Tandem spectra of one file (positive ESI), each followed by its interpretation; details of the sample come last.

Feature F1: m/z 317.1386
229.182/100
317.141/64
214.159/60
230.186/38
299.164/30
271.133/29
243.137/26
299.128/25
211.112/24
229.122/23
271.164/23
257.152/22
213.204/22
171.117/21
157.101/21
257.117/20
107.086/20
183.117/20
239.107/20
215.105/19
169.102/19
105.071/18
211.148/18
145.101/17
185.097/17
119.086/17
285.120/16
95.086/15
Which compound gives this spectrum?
Composition C18H21O5+; not identified further. This scan alone may not settle the call. (p = 0.92). Elutes at 402 s.
Peaks: 95.086 C7H11+ | 105.071 C8H9+ | 107.086 C8H11+ | 119.086 C9H11+ | 145.101 C11H13+ | 157.101 C12H13+ | 169.102 C13H13+ | 171.117 C13H15+ | 183.117 C14H15+ | 185.097 C13H13O+ | 211.112 C15H15O+ | 239.107 C16H15O2+ (loss of C2H6O3) | 257.117 C16H17O3+ (loss of C2H4O2) | 271.133 C17H19O3+ (loss of CH2O2) | 299.128 C18H19O4+ (loss of H2O) | 317.141 precursor

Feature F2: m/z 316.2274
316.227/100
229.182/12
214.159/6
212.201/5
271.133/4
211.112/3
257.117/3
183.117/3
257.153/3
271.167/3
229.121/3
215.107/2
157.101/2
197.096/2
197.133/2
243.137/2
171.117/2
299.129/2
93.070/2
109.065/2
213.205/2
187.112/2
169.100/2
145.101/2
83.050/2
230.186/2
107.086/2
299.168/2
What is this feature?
Ion formula probably C20H30NO2+. (p = 0.83). Elutes at 405 s.
Peaks: 83.050 C5H7O+ | 93.070 C7H9+ | 107.086 C8H11+ | 109.065 C7H9O+ | 145.101 C11H13+ | 157.101 C12H13+ | 171.117 C13H15+ | 183.117 C14H15+ | 187.112 C13H15O+ | 197.133 C15H17+ | 212.201 C13H26NO+ | 215.107 C14H15O2+ | 229.182 C16H23N+• | 316.227 precursor

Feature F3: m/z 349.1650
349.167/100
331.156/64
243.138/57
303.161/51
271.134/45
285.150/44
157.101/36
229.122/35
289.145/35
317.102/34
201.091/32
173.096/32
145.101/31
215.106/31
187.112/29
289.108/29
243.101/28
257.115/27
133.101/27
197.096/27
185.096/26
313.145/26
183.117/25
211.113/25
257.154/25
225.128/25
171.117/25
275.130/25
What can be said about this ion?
C19H25O6+; most likely C19H24O6 as [M+H]+. No structure assigned. (p = 0.70). Elutes at 412 s.
Peaks: 145.101 C11H13+ | 157.101 C12H13+ | 171.117 C13H15+ | 173.096 C12H13O+ | 183.117 C14H15+ | 185.096 C13H13O+ | 187.112 C13H15O+ | 197.096 C14H13O+ | 201.091 C13H13O2+ | 211.113 C15H15O+ | 215.106 C14H15O2+ | 225.128 C16H17O+ | 229.122 C15H17O2+ | 257.154 C17H21O2+ (loss of C2H4O4) | 271.134 C17H19O3+ (loss of C2H6O3) | 285.150 C18H21O3+ (loss of CH2O2 + H2O) | 289.108 C16H17O5+ (loss of C3H8O) | 289.145 C17H21O4+ (loss of C2H4O2) | 303.161 C18H23O4+ (loss of CH2O2) | 313.145 C19H21O4+ (loss of 2 H2O) | 331.156 C19H23O5+ (loss of H2O) | 349.167 precursor

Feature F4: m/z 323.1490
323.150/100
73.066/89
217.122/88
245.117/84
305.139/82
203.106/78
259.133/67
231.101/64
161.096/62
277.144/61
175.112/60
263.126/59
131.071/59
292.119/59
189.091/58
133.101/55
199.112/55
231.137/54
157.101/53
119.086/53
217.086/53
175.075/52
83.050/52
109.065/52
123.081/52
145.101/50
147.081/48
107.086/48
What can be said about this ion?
C17H23O6+; most likely C17H22O6 as [M+H]+. No structure assigned. (p = 0.89). Elutes at 403 s.
Peaks: 73.066 C4H9O+ | 83.050 C5H7O+ | 107.086 C8H11+ | 109.065 C7H9O+ | 119.086 C9H11+ | 131.071 C6H11O3+ | 145.101 C11H13+ | 147.081 C10H11O+ | 157.101 C12H13+ | 161.096 C11H13O+ | 175.075 C11H11O2+ | 175.112 C12H15O+ | 189.091 C12H13O2+ | 199.112 C14H15O+ | 203.106 C13H15O2+ | 217.086 C13H13O3+ | 217.122 C14H17O2+ | 245.117 C15H17O3+ (loss of C2H6O3) | 259.133 C16H19O3+ (loss of CH2O2 + H2O) | 277.144 C16H21O4+ (loss of CH2O2) | 305.139 C17H21O5+ (loss of H2O) | 323.150 precursor

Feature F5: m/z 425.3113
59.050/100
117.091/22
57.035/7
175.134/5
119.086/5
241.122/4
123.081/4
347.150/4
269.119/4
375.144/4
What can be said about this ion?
Likely PPG (7), CC(O)COC(C)COC(C)COC(C)COC(C)COC(C)COC(C)CO (C21H44O8, [M+H]+). Likely class: Organooxygen compounds. (p = 0.79). Elutes at 420 s.
Peaks: 57.035 C3H5O+ | 59.050 C3H7O+ | 117.091 C6H13O2+ | 119.086 C9H11+ | 175.134 C9H19O3+
Structure candidates for C21H44O8 [M+H]+, most likely first: PPG (7), CC(O)COC(C)COC(C)COC(C)COC(C)COC(C)COC(C)CO: 0.79 | not listed: 0.21

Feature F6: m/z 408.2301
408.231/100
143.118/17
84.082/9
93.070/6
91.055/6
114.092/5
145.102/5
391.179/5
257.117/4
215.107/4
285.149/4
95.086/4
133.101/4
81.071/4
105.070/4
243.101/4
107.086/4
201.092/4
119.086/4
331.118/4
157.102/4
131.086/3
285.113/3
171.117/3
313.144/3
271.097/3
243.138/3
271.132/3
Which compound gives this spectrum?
Low-mass fragments fit 171.117 C13H15+, 157.102 C12H13+, 145.102 C11H13+, 143.118 C7H15N2O+, 131.086 C10H11+, 119.086 C9H11+, 114.092 C6H12NO+, 107.086 C8H11+, 105.070 C8H9+, 95.086 C7H11+, 93.070 C7H9+, 91.055 C7H7+, 84.082 C5H10N+. Possible markers: 91.055 (benzyl or tropylium), 84.082 (lysine or pipecolate immonium). Elutes at 407 s.

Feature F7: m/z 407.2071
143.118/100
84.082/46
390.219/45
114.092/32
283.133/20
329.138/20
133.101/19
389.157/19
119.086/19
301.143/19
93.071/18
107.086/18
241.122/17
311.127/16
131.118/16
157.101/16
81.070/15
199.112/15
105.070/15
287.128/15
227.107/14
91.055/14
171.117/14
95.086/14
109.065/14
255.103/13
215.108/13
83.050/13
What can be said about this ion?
Low-mass fragments fit 143.118 C7H15N2O+, 131.118 C6H15N2O+, 119.086 C9H11+, 114.092 C6H12NO+, 109.065 C7H9O+, 107.086 C8H11+, 105.070 C8H9+, 95.086 C7H11+, 93.071 C7H9+, 91.055 C7H7+, 84.082 C5H10N+, 83.050 C5H7O+, 81.070 C6H9+. Possible markers: 84.082 (lysine or pipecolate immonium). Elutes at 414 s.

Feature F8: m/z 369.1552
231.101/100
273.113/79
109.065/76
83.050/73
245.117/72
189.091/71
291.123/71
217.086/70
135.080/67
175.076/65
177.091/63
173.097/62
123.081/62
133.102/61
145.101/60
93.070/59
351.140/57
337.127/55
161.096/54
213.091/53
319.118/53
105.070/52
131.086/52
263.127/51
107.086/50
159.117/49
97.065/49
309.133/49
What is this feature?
C18H25O8+; most likely C18H24O8 as [M+H]+. No structure assigned. (p = 0.95). Elutes at 412 s.
Peaks: 83.050 C5H7O+ | 93.070 C7H9+ | 97.065 C6H9O+ | 105.070 C8H9+ | 107.086 C8H11+ | 109.065 C7H9O+ | 131.086 C10H11+ | 135.080 C9H11O+ | 145.101 C11H13+ | 159.117 C12H15+ | 161.096 C11H13O+ | 173.097 C12H13O+ | 175.076 C11H11O2+ | 177.091 C11H13O2+ | 217.086 C13H13O3+ | 273.113 C16H17O4+ (loss of C2H8O4) | 291.123 C16H19O5+ (loss of C2H6O3) | 309.133 C16H21O6+ (loss of C2H4O2) | 319.118 C17H19O6+ (loss of CH6O2)

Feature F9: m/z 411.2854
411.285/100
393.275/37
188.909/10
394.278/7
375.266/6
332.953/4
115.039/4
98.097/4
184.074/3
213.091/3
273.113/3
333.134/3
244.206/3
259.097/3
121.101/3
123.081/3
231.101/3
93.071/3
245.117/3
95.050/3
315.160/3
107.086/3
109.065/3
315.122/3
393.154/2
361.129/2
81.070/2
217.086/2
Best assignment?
C22H39N2O5+; most likely C22H38N2O5 as [M+H]+. No structure assigned. (p = 0.70). Elutes at 406 s.
Peaks: 81.070 C6H9+ | 93.071 C7H9+ | 95.050 C6H7O+ | 98.097 C6H12N+ | 107.086 C8H11+ | 109.065 C7H9O+ | 115.039 C5H7O3+ | 213.091 C14H13O2+ | 217.086 C13H13O3+ | 244.206 C17H26N+ | 375.266 C22H35N2O3+ (loss of 2 H2O) | 393.275 C22H37N2O4+ (loss of H2O) | 411.285 precursor

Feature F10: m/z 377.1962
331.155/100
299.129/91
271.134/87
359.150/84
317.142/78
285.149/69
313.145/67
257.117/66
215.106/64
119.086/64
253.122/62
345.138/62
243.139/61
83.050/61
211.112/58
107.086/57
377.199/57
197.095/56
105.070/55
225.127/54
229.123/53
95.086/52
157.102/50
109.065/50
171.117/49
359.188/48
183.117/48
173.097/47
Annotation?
C21H29O6+; most likely C21H28O6 as [M+H]+. No structure assigned. (p = 0.83). Elutes at 407 s.
Peaks: 83.050 C5H7O+ | 95.086 C7H11+ | 105.070 C8H9+ | 107.086 C8H11+ | 109.065 C7H9O+ | 119.086 C9H11+ | 157.102 C12H13+ | 171.117 C13H15+ | 173.097 C12H13O+ | 183.117 C14H15+ | 211.112 C15H15O+ | 215.106 C14H15O2+ | 229.123 C15H17O2+ | 243.139 C16H19O2+ | 271.134 C17H19O3+ | 285.149 C18H21O3+ (loss of C3H8O3) | 299.129 C18H19O4+ (loss of C3H10O2) | 313.145 C19H21O4+ (loss of C2H8O2) | 331.155 C19H23O5+ (loss of C2H6O) | 377.199 precursor

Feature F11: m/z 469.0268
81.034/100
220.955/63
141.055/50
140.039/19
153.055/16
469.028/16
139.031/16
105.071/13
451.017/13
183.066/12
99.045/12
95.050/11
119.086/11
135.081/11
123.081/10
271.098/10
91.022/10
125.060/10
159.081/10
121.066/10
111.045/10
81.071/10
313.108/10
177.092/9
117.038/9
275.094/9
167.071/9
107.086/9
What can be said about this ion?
Mass differences fit H2O to 451.017. Low-mass fragments fit 167.071 C9H11O3+, 135.081 C9H11O+, 125.060 C7H9O2+, 121.066 C8H9O+, 119.086 C9H11+, 111.045 C6H7O2+, 105.071 C8H9+, 99.045 C5H7O2+, 95.050 C6H7O+, 81.034 C5H5O+. Elutes at 409 s.

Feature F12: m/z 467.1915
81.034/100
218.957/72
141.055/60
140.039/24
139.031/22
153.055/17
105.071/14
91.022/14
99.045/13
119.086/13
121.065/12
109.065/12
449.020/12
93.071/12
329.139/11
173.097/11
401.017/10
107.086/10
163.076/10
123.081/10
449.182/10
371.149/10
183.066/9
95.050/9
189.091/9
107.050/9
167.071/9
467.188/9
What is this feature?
C23H31O10+; most likely C23H30O10 as [M+H]+. No structure assigned. (p = 0.73). Elutes at 406 s.
Peaks: 81.034 C5H5O+ | 93.071 C7H9+ | 95.050 C6H7O+ | 99.045 C5H7O2+ | 105.071 C8H9+ | 107.050 C7H7O+ | 107.086 C8H11+ | 109.065 C7H9O+ | 119.086 C9H11+ | 121.065 C8H9O+ | 141.055 C7H9O3+ | 153.055 C8H9O3+ | 163.076 C10H11O2+ | 167.071 C9H11O3+ | 173.097 C12H13O+ | 183.066 C9H11O4+ | 189.091 C12H13O2+ | 329.139 C19H21O5+ | 371.149 C21H23O6+ (loss of C2H8O4) | 449.182 C23H29O9+ (loss of H2O) | 467.188 precursor

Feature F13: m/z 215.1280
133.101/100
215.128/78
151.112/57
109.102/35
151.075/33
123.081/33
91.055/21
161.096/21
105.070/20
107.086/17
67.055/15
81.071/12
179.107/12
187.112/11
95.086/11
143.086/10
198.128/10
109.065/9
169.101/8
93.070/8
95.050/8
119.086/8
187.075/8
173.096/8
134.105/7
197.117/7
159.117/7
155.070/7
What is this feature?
A weak lead: FA 11:2;O2, C11H18O4, [M+H]+. (p = 0.58). Elutes at 400 s.
Peaks: 67.055 C5H7+ | 81.071 C6H9+ | 91.055 C7H7+ | 93.070 C7H9+ | 95.050 C6H7O+ | 95.086 C7H11+ | 105.070 C8H9+ | 107.086 C8H11+ | 109.065 C7H9O+ | 109.102 C8H13+ | 119.086 C9H11+ (loss of C2H8O4) | 143.086 C11H11+ (loss of H8O4) | 151.075 C9H11O2+ (loss of C2H8O2) | 151.112 C10H15O+ (loss of CH2O2 + H2O) | 155.070 C8H11O3+ (loss of C3H8O) | 161.096 C11H13O+ (loss of 3 H2O) | 179.107 C11H15O2+ (loss of 2 H2O) | 197.117 C11H17O3+ (loss of H2O) | 215.128 precursor

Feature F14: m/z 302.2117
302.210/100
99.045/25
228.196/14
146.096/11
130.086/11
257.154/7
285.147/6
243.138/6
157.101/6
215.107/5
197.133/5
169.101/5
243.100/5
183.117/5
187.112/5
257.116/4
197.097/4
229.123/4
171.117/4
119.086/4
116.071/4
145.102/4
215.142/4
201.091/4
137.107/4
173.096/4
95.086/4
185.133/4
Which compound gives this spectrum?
Mass differences fit C2H7N to 257.154, C3H9N to 243.138. Formula candidates: C19H28NO2+ 0.87. Top candidate: [M+H]+ of C19H27NO2. Assuming C19H28NO2+: fragments: 257.154 C17H21O2+, 243.138 C16H19O2+, 229.123 C15H17O2+, 215.107 C14H15O2+, 201.091 C13H13O2+, 197.133 C15H17+, 187.112 C13H15O+, 185.133 C14H17+, 183.117 C14H15+, 173.096 C12H13O+, 171.117 C13H15+, 169.101 C13H13+, 157.101 C12H13+, 146.096 C10H12N+, 145.102 C11H13+, 130.086 C6H12NO2+, 119.086 C9H11+, 116.071 C5H10NO2+, 99.045 C5H7O2+, 95.086 C7H11+. Elutes at 413 s.

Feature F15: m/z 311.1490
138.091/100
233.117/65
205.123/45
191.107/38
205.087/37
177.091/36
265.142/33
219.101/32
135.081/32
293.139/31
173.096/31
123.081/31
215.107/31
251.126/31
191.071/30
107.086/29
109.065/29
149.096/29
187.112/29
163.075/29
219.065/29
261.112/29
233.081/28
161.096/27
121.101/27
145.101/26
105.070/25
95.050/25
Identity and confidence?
C16H23O6+; most likely C16H22O6 as [M+H]+. No structure assigned. (p = 0.92). Elutes at 419 s.
Peaks: 95.050 C6H7O+ | 105.070 C8H9+ | 107.086 C8H11+ | 109.065 C7H9O+ | 135.081 C9H11O+ | 145.101 C11H13+ | 149.096 C10H13O+ | 161.096 C11H13O+ | 163.075 C10H11O2+ | 173.096 C12H13O+ | 177.091 C11H13O2+ | 187.112 C13H15O+ | 191.071 C11H11O3+ | 191.107 C12H15O2+ | 205.087 C12H13O3+ | 205.123 C13H17O2+ | 215.107 C14H15O2+ (loss of C2H8O4) | 233.081 C13H13O4+ (loss of C3H10O2) | 293.139 C16H21O5+ (loss of H2O)

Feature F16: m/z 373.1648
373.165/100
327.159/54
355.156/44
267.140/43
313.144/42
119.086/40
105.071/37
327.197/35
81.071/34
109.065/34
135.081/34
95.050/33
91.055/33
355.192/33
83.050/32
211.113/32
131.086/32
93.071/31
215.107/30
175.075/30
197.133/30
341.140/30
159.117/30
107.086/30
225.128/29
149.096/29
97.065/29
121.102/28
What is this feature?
Composition C21H25O6+; not identified further. (p = 1.00). Elutes at 419 s.
Peaks: 81.071 C6H9+ | 83.050 C5H7O+ | 91.055 C7H7+ | 93.071 C7H9+ | 95.050 C6H7O+ | 97.065 C6H9O+ | 105.071 C8H9+ | 107.086 C8H11+ | 109.065 C7H9O+ | 119.086 C9H11+ | 131.086 C10H11+ | 135.081 C9H11O+ | 149.096 C10H13O+ | 159.117 C12H15+ | 175.075 C11H11O2+ | 197.133 C15H17+ | 211.113 C15H15O+ | 215.107 C14H15O2+ | 225.128 C16H17O+ | 313.144 C19H21O4+ (loss of C2H4O2) | 341.140 C20H21O5+ (loss of CH4O) | 355.156 C21H23O5+ (loss of H2O) | 373.165 precursor

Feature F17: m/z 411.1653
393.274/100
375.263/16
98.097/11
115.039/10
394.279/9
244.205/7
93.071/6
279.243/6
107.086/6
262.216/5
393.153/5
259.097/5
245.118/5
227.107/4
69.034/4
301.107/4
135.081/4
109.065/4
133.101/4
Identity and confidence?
C20H27O9+; most likely C20H26O9 as [M+H]+. No structure assigned. Elutes at 398 s.

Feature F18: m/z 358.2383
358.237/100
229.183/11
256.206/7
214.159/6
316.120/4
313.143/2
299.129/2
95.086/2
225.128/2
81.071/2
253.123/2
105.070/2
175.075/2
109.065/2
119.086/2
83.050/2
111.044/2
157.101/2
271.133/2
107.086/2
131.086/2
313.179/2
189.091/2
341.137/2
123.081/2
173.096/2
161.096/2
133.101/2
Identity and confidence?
C22H32NO3+; most likely C22H31NO3 as [M+H]+. No structure assigned. (p = 0.78). Elutes at 420 s.
Peaks: 81.071 C6H9+ | 83.050 C5H7O+ | 95.086 C7H11+ | 105.070 C8H9+ | 107.086 C8H11+ | 109.065 C7H9O+ | 111.044 C6H7O2+ | 119.086 C9H11+ | 131.086 C10H11+ | 157.101 C12H13+ | 161.096 C11H13O+ | 173.096 C12H13O+ | 175.075 C11H11O2+ | 189.091 C12H13O2+ | 214.159 C15H20N+ | 225.128 C16H17O+ | 229.183 C16H23N+• | 271.133 C17H19O3+ (loss of C5H13N) | 358.237 precursor

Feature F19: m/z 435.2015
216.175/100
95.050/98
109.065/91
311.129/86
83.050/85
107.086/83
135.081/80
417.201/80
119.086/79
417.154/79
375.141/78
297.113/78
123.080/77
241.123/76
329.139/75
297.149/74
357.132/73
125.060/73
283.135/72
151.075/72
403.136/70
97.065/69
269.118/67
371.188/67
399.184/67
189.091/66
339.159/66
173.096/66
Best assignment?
C23H31O8+; most likely C23H30O8 as [M+H]+. No structure assigned. (p = 0.93). Elutes at 401 s.
Peaks: 83.050 C5H7O+ | 95.050 C6H7O+ | 97.065 C6H9O+ | 107.086 C8H11+ | 109.065 C7H9O+ | 119.086 C9H11+ | 125.060 C7H9O2+ | 135.081 C9H11O+ | 151.075 C9H11O2+ | 173.096 C12H13O+ | 189.091 C12H13O2+ | 241.123 C16H17O2+ | 269.118 C17H17O3+ | 283.135 C18H19O3+ | 297.149 C19H21O3+ | 329.139 C19H21O5+

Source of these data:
Source given for the study: environmental samples
Method: laboratory 12
Extract: PPL solid-phase extraction
Material: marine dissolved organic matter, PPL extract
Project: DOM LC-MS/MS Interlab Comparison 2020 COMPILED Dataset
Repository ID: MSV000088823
